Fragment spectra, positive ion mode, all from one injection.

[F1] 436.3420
[109.101,57](C8H13+) [126.153,61] [133.065,63](C9H9O+) [142.077,71] [149.023,999](C8H5O3+) [150.029,65] [153.050,60] [162.000,68] [165.023,71] [165.984,59] [167.035,128](C8H7O4+) [168.041,68] [197.064,72] [209.022,59] [213.009,58] [216.148,65] [230.014,59] [234.981,59] [251.122,61] [254.018,62] [276.983,60] [303.108,59] [333.165,66] [389.155,58] [420.452,82] [421.370,89] [434.203,73] [434.333,69]
-> Tentative composition C26H46NO4+. Likely class: Benzene and substituted derivatives. It comes off at 13.5 min.
Ranked candidates for C26H42O4 [M+NH4]+: Dinonyl phthalate, CCCCCCCCCOC(=O)c1ccccc1C(=O)OCCCCCCCCC (0.13); Octyl decyl phthalate, CCCCCCCCCCOC(=O)c1ccccc1C(=O)OCCCCCCCC (0.07); 2-octadecoxycarbonylbenzoic acid, CCCCCCCCCCCCCCCCCCOC(=O)c1ccccc1C(=O)O (0.06); bis(2-ethylheptyl) benzene-1,2-dicarboxylate, CCCCCC(CC)COC(=O)c1ccccc1C(=O)OCC(CC)CCCCC (0.06); not listed (0.68)

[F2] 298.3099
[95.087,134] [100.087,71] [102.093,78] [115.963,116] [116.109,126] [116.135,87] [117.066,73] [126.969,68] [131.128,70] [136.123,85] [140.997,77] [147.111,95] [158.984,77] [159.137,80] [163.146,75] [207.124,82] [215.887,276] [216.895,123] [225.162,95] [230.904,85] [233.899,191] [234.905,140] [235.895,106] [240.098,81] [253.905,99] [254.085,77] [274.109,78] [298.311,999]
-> Tentative composition C19H40NO+. It comes off at 12.9 min.

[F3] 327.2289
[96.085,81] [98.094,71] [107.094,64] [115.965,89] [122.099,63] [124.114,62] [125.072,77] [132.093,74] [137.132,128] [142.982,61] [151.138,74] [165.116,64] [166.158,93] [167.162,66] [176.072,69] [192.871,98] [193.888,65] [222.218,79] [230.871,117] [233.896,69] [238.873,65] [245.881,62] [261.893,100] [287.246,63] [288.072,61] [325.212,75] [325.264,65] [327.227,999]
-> Tentative composition C20H32NaO2+. A better scan would help confirm this. It comes off at 12.4 min.

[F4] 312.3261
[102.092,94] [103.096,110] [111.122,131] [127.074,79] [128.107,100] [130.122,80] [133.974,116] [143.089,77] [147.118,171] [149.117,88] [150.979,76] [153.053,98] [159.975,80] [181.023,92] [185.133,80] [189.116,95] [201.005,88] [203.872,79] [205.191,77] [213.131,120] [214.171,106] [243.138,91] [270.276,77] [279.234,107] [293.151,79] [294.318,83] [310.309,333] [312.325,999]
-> Tentative composition C20H42NO+. It comes off at 13.1 min.

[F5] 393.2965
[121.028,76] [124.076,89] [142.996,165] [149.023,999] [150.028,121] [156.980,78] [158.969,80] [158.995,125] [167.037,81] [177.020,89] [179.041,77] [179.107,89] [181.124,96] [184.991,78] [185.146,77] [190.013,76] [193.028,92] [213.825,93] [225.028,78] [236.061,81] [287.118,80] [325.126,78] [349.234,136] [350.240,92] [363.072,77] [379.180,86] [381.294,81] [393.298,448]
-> Tentative composition C22H42NaO4+. A better scan would help confirm this. It comes off at 13.4 min.

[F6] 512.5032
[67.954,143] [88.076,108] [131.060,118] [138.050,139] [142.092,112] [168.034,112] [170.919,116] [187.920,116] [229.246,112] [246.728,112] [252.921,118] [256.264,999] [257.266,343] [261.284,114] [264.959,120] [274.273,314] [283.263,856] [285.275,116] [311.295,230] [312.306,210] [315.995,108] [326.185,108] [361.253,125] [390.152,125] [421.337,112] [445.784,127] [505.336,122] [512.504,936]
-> Tentative composition C32H66NO3+. It comes off at 13.0 min.

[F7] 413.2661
[109.101,77] [119.086,80](C9H11+) [126.052,102] [134.062,73] [140.860,88] [140.964,112] [146.916,89] [150.135,75] [162.928,89] [171.005,392] [184.954,76] [189.015,367](C8H6NaO4+) [189.964,76] [207.026,81] [212.969,73] [215.094,85] [231.107,81] [254.243,83] [291.106,79] [300.976,75] [301.141,920](C16H22NaO4+) [303.148,119] [366.367,75] [373.214,92] [377.322,76] [411.310,134] [411.344,95] [413.265,999](precursor)
-> Tentatively Diisooctyl phthalate, CC(C)CCCCCOC(=O)c1ccccc1C(=O)OCCCCCC(C)C or a related isomer (C24H38O4, [M+Na]+). Likely class: Benzene and substituted derivatives. It comes off at 13.4 min.
Ranked candidates for C24H38O4 [M+Na]+: Dioctyl Phthalate, CCCCCCCCOC(=O)c1ccccc1C(=O)OCCCCCCCC (0.30); Diisooctyl phthalate, CC(C)CCCCCOC(=O)c1ccccc1C(=O)OCCCCCC(C)C (0.25); CCCCCCC(C)OC(=O)c1ccccc1C(=O)OC(C)CCCCCC (0.07); not listed (0.38)

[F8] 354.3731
[91.056,51] [95.084,42](C7H11+) [117.124,38] [121.101,36](C9H13+) [131.137,38] [144.141,64] [149.027,36] [154.156,38] [158.154,93](C9H20NO+) [165.089,35] [172.170,47](C10H22NO+) [174.131,37] [174.987,35] [178.889,35] [185.129,39] [191.177,35] [207.983,40] [214.215,63](C13H28NO+) [214.258,43] [215.917,37] [219.787,39] [260.728,35] [284.295,466](C18H38NO+ (loss of C5H10)) [285.299,166] [286.315,34] [309.226,35] [333.945,43] [354.373,999](precursor)
-> C23H48NO+; most likely C23H47NO as [M+H]+. No structure assigned. It comes off at 13.9 min.
Ranked candidates for C23H47NO [M+H]+: amylamine-C18:0, CCCCCCCCCCCCCCCCCC(=O)NCCCCC (0.06); N-(3-methylbutyl)octadecanamide, CCCCCCCCCCCCCCCCCC(=O)NCCC(C)C (0.04); not listed (0.90)

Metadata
Source: Homo sapiens
Mass spectrometer: maXis
Study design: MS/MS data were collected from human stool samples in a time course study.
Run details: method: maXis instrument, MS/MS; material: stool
Data set: Human Stool Study from Human Stool
Tags: Human, Time Course, Stool
Accession: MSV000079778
